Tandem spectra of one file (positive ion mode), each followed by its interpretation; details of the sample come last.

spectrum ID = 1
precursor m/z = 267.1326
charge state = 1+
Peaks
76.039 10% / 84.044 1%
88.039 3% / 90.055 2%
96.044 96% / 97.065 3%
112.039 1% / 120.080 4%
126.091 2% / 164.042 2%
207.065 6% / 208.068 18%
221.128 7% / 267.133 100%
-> Likely formula C13H18N2O4 ([M+H]+, ion C13H19N2O4+). Class: Carboxylic acids and derivatives. Confidence 0.86. RT = 1.3 min

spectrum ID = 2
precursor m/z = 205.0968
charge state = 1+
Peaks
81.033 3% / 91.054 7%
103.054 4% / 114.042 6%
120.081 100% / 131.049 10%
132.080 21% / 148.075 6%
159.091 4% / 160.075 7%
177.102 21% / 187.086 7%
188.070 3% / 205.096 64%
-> Mass differences fit CO to 177.102. Main product ions: 177.102 C10H13N2O+, 120.081 C8H10N+. Tentatively O=C1CNC(=O)C(Cc2ccccc2)N1 or a related isomer (C11H12N2O2, [M+H]+). Class: Carboxylic acids and derivatives. Confidence 0.57. RT = 1.4 min.
Ranked candidates for C11H12N2O2 [M+H]+: 0.57 O=C1CNC(=O)C(Cc2ccccc2)N1; 0.43 not listed

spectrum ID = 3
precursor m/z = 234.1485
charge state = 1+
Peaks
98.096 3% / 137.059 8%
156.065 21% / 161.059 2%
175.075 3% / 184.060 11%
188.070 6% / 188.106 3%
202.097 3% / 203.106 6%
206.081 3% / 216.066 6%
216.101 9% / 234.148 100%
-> Mass differences fit CH5N to 203.106, C3H9N to 175.075. Tentative composition C14H20NO2+. Another ion of the same compound would help confirm this. RT = 1.5 min

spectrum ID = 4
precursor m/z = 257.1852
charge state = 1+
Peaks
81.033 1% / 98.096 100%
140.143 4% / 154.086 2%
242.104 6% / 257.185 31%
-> Likely formula C13H24N2O3 ([M+H]+, ion C13H25N2O3+). Class: Carboxylic acids and derivatives. Confidence 0.85. RT = 1.5 min.
Ranked candidates for C13H24N2O3 [M+H]+: 0.13 CCC(C)C(NC(=O)C1(N)CCCCC1)C(=O)O; 0.07 3-methyl-2-(3-piperidin-1-ylpropanoylamino)butanoic acid, CC(C)C(NC(=O)CCN1CCCCC1)C(=O)O; 0.80 not listed

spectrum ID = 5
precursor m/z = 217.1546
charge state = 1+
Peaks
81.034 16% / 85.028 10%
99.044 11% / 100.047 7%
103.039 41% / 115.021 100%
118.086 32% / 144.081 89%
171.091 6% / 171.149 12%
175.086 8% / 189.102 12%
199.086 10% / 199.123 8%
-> Mass differences fit CH2O2 to 171.149. Tentative composition C10H21N2O3+. This scan alone may not settle the call. RT = 1.6 min

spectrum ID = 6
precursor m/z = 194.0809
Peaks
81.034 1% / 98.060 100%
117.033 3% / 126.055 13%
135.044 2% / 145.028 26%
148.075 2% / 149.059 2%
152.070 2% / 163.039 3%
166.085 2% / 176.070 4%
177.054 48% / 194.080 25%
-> Mass differences fit NH3 to 177.054. Fragment formulas: 177.054 C10H9O3+, 98.060 C5H8NO+. Tentatively Ferulamide, COc1cc(C=CC(N)=O)ccc1O or a related isomer (C10H11NO3, [M+H]+). Confidence 0.57. RT = 1.7 min.
Ranked candidates for C10H11NO3 [M+H]+: 0.27 Ferulamide, COc1cc(C=CC(N)=O)ccc1O; 0.73 not listed

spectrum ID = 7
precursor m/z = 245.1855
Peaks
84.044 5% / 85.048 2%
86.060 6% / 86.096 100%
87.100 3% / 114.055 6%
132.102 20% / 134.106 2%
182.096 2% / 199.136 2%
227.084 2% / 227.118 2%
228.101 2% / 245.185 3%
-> [M+H]+ of C12H24N2O3; probably Leucylleucine, CC(C)CC(N)C(=O)NC(CC(C)C)C(=O)O or a near isomer. Class: Carboxylic acids and derivatives. Confidence 0.79. RT = 1.8 min.
Ranked candidates for C12H24N2O3 [M+H]+: 0.23 Leucylleucine, CC(C)CC(N)C(=O)NC(CC(C)C)C(=O)O; 0.11 H-Leu-Ile-OH, CCC(C)C(NC(=O)C(N)CC(C)C)C(=O)O; 0.06 H-Ile-Leu-OH, CCC(C)C(N)C(=O)NC(CC(C)C)C(=O)O; 0.03 Isoleucylisoleucine, CCC(C)C(N)C(=O)NC(C(=O)O)C(C)CC; 0.57 not listed

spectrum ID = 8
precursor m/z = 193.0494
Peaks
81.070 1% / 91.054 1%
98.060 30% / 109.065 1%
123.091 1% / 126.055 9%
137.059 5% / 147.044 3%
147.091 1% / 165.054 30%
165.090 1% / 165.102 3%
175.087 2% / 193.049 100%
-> Mass differences fit CO to 165.054. Ion formula C10H9O4+; adduct and structure open. RT = 1.9 min

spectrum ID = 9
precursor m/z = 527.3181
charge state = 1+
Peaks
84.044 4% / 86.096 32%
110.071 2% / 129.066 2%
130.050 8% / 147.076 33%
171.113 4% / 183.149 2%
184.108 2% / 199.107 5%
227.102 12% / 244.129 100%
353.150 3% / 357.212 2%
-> Tentative composition C24H43N6O7+. Class: Polypeptides. Confidence 0.89. RT = 2.1 min

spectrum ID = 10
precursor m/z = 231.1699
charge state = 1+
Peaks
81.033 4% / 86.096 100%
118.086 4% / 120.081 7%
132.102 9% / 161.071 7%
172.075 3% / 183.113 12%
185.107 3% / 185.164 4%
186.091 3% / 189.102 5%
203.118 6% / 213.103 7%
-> Fragment formulas: 183.113 C9H15N2O2+, 132.102 C6H14NO2+, 86.096 C5H12N+. Tentatively ValylIsoleucine, CCC(C)C(NC(=O)C(N)C(C)C)C(=O)O or a related isomer (C11H22N2O3, [M+H]+). Class: Carboxylic acids and derivatives. Confidence 0.58. RT = 2.1 min

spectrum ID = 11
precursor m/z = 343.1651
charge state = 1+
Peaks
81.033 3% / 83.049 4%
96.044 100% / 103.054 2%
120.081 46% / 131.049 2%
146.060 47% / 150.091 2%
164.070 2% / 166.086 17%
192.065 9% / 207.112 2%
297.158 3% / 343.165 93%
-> Fragment formulas: 146.060 C9H8NO+, 96.044 C5H6NO+. Likely formula C19H22N2O4 ([M+H]+, ion C19H23N2O4+). Class: Carboxylic acids and derivatives. Confidence 0.85. RT = 2.1 min

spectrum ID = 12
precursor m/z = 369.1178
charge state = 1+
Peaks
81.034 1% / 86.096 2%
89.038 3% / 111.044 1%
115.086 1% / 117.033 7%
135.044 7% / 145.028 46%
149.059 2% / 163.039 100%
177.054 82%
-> Peaks explained: 177.054 C10H9O3+, 163.039 C9H7O3+, 145.028 C9H5O2+, 117.033 C8H5O+. [M+H]+ of C17H20O9; best candidate, uncertain: 3-O-Feruloylquinic acid, COc1cc(C=CC(=O)OC2CC(O)(C(=O)O)CC(O)C2O)ccc1O. Class: Organooxygen compounds. Confidence 0.69. RT = 2.2 min.
Ranked candidates for C17H20O9 [M+H]+: 0.69 3-O-Feruloylquinic acid, COc1cc(C=CC(=O)OC2CC(O)(C(=O)O)CC(O)C2O)ccc1O; 0.08 COc1ccc(C=CC(=O)OC2CC(O)(C(=O)O)CC(O)C2O)cc1O; 0.04 4-Feruloylquinic acid, COc1cc(C=CC(=O)OC2C(O)CC(O)(C(=O)O)CC2O)ccc1O; 0.19 not listed

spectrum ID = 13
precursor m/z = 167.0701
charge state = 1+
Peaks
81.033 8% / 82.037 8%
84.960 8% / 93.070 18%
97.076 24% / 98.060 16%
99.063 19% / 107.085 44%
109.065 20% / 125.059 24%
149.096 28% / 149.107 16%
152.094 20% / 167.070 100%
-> Mass differences fit C2H2O to 125.059, C2H2O3 to 93.070. Assigned ions: 125.059 C7H9O2+, 109.065 C7H9O+, 93.070 C7H9+. Likely formula C9H10O3 ([M+H]+, ion C9H11O3+). RT = 2.2 min

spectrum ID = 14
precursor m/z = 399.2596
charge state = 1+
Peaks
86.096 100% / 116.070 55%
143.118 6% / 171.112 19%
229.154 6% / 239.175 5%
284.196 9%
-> Peaks explained: 116.070 C5H10NO2+, 86.096 C5H12N+. Tentatively Ile-Gly-Leu-Pro, CCC(C)C(N)C(=O)NCC(=O)NC(CC(C)C)C(=O)N1CCCC1C(=O)O or a related isomer (C19H34N4O5, [M+H]+). Confidence 0.52. RT = 2.2 min

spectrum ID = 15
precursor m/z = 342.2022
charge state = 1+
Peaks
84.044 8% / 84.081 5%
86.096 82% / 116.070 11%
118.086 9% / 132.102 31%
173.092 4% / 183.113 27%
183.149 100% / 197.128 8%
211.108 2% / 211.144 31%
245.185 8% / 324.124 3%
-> Likely formula C16H27N3O5 ([M+H]+, ion C16H28N3O5+). Confidence 0.84. RT = 2.3 min

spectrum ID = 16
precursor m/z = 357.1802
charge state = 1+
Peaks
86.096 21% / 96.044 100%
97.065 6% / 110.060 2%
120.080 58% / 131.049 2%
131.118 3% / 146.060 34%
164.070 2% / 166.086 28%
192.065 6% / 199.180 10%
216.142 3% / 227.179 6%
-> Fragment formulas: 192.065 C10H10NO3+, 166.086 C9H12NO2+, 146.060 C9H8NO+, 120.080 C8H10N+, 96.044 C5H6NO+, 86.096 C5H12N+. Likely formula C20H24N2O4 ([M+H]+, ion C20H25N2O4+). Class: Carboxylic acids and derivatives. Confidence 0.85. RT = 2.3 min

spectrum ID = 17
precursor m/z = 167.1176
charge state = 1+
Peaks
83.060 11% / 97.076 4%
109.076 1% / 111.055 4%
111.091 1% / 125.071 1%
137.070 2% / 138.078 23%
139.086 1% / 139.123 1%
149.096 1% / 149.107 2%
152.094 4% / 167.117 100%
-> Mass differences fit C4H8 to 111.055. [M+H]+ of C9H14N2O; best candidate, uncertain: CCC(C)c1nccnc1OC. Class: Diazines. Confidence 0.66. RT = 2.3 min.
Ranked candidates for C9H14N2O [M+H]+: 0.66 CCC(C)c1nccnc1OC; 0.34 not listed

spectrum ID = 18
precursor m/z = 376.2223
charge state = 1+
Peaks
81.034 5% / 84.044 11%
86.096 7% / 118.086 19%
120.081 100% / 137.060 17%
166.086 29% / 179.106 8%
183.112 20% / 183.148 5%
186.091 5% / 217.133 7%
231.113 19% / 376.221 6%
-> Tentative composition C20H30N3O4+. Confidence 0.63. RT = 2.4 min.
Ranked candidates for C20H29N3O4 [M+H]+: 0.13 Phe-Pro-Ile, CCC(C)C(NC(=O)C1CCCN1C(=O)C(N)Cc1ccccc1)C(=O)O; 0.87 not listed

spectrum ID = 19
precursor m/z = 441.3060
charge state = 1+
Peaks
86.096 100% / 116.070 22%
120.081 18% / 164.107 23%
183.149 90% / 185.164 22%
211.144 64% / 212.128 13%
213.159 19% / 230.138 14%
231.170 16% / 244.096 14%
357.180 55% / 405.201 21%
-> Main product ions: 183.149 C10H19N2O+, 86.096 C5H12N+. Tentative composition C22H41N4O5+. Confidence 0.63. RT = 2.5 min

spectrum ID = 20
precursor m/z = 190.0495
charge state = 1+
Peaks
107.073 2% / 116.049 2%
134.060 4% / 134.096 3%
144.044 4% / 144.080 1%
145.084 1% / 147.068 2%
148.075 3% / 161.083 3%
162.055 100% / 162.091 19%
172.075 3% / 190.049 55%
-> Mass differences fit CO to 162.055. Fragment formulas: 162.055 C9H8NO2+, 134.060 C8H8NO+. Likely formula C10H7NO3 ([M+H]+, ion C10H8NO3+). Confidence 0.85. RT = 2.5 min.
Ranked candidates for C10H7NO3 [M+H]+: 0.49 Kynurenic acid, O=C(O)c1cc(=O)c2ccccc2[nH]1; 0.05 8-hydroxy-2-quinolinecarboxylic acid, O=C(O)c1ccc2cccc(O)c2n1; 0.46 not listed

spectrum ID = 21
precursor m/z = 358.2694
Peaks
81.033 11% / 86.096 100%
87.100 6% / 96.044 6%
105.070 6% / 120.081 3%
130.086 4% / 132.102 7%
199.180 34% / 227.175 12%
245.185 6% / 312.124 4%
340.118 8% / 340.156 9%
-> Assigned ions: 227.175 C12H23N2O2+, 199.180 C11H23N2O+, 86.096 C5H12N+, 81.033 C5H5O+. Likely formula C18H35N3O4 ([M+H]+, ion C18H36N3O4+). Confidence 0.93. RT = 2.5 min.
Ranked candidates for C18H35N3O4 [M+H]+: 0.15 Leu-leu-leu, CC(C)CC(N)C(=O)NC(CC(C)C)C(=O)NC(CC(C)C)C(=O)O; 0.04 Ile-Ile-Ile, CCC(C)C(N)C(=O)NC(C(=O)NC(C(=O)O)C(C)CC)C(C)CC; 0.81 not listed

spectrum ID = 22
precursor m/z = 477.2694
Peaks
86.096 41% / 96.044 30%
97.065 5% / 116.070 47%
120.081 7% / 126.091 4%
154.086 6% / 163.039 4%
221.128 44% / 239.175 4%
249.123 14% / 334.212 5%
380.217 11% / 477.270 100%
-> Tentative composition C24H37N4O6+. Confidence 0.80. RT = 2.6 min

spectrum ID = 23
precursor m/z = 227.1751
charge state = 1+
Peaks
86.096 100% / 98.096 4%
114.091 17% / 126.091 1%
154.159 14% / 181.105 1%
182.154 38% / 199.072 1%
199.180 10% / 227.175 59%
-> Mass differences fit CH3NO to 182.154. Fragment formulas: 182.154 C11H20NO+, 86.096 C5H12N+. Tentatively Cyclo(L-leucyl-leucyl), CC(C)CC1NC(=O)C(CC(C)C)NC1=O or a related isomer (C12H22N2O2, [M+H]+). Class: Carboxylic acids and derivatives. Confidence 0.51. RT = 2.7 min.
Ranked candidates for C12H22N2O2 [M+H]+: 0.51 Cyclo(L-leucyl-leucyl), CC(C)CC1NC(=O)C(CC(C)C)NC1=O; 0.04 Cyclo-(Leu-Ile), CCC(C)C1N=C(O)C(CC(C)C)N=C1O; 0.45 not listed

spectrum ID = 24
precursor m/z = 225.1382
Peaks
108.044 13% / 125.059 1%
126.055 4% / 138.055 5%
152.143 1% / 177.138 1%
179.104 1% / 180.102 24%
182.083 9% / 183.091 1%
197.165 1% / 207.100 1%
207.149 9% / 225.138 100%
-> Ion formula C15H17N2+; adduct and structure open. This scan alone may not settle the call. RT = 2.7 min

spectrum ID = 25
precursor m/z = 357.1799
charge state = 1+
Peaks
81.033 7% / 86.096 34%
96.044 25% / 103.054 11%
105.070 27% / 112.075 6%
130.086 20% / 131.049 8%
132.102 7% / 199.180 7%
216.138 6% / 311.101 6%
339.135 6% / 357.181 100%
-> Tentative composition C20H25N2O4+. This scan alone may not settle the call. Confidence 0.79. RT = 2.9 min

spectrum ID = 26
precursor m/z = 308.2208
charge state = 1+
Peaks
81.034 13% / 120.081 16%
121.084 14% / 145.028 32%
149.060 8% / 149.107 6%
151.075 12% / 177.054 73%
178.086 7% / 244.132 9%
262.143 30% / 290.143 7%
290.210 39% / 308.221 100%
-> Mass differences fit H2O to 290.210. Tentative composition C18H30NO3+. This scan alone may not settle the call. RT = 3.1 min

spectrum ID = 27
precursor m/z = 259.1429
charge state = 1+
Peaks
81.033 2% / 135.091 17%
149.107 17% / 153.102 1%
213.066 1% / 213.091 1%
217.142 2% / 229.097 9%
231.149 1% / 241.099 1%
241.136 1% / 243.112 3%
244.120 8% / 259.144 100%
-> Likely formula C15H18N2O2 ([M+H]+, ion C15H19N2O2+). This scan alone may not settle the call. Confidence 0.87. RT = 3.1 min

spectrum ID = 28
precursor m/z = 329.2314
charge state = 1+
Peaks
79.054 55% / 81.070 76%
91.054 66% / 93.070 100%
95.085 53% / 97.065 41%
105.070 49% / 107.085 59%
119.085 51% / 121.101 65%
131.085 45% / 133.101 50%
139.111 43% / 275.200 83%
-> Mass differences fit 3 H2O to 275.200. Fragments: 275.200 C18H27O2+, 93.070 C7H9+. Likely formula C18H32O5 ([M+H]+, ion C18H33O5+). Confidence 0.82. RT = 3.2 min

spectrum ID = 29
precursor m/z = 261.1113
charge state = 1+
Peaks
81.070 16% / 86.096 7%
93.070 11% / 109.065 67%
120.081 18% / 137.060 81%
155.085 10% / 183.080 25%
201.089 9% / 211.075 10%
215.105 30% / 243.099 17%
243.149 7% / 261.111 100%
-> Mass differences fit CH2O2 to 215.105, C2H4O2 to 201.089. Small ions: 155.085 C12H11+, 120.081 C8H10N+, 109.065 C7H9O+, 93.070 C7H9+, 86.096 C5H12N+, 81.070 C6H9+. Commonly read as 120.081 (phenylalanine immonium), though other structures fit. No confident formula. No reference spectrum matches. RT = 3.2 min

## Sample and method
Mass spectrometer: Q Exactive
Extract: methanol-water (1:1)
Material: coffee stain extract
Run type: standard
Method: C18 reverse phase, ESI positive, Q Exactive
Study: phase2 1000 teeth
MassIVE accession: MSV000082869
